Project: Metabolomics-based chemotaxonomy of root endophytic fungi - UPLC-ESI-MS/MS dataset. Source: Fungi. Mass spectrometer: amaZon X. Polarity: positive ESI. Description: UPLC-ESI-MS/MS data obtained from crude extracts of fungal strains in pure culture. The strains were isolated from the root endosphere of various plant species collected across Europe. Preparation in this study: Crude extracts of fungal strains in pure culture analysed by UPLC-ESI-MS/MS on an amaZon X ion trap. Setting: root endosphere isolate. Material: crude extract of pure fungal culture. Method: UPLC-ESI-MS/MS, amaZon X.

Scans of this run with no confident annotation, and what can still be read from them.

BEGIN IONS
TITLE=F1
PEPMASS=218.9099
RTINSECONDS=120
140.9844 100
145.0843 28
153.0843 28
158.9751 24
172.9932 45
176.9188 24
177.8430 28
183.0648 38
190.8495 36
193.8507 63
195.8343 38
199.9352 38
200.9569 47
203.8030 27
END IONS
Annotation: Likely inorganic or metal-containing ion.

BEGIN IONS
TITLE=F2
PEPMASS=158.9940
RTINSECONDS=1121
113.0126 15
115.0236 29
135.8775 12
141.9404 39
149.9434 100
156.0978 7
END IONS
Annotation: Likely inorganic or metal-containing ion.

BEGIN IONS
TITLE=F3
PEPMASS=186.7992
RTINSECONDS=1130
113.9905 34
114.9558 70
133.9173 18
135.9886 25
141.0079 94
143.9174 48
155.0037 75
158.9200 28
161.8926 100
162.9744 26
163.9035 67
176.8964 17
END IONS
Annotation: Likely inorganic or metal-containing ion.

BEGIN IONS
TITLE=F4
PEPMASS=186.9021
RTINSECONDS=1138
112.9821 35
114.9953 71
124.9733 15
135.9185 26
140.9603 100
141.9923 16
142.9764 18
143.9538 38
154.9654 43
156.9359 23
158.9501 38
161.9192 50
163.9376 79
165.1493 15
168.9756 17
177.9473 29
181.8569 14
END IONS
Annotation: Likely inorganic or metal-containing ion.

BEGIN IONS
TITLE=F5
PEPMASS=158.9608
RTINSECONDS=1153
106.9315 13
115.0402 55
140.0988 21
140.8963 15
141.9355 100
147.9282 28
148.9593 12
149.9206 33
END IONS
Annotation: Likely inorganic or metal-containing ion.

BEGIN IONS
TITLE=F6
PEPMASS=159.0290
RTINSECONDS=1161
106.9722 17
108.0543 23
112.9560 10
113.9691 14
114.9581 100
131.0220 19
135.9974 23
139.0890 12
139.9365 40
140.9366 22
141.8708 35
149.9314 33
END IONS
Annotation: Likely inorganic or metal-containing ion.
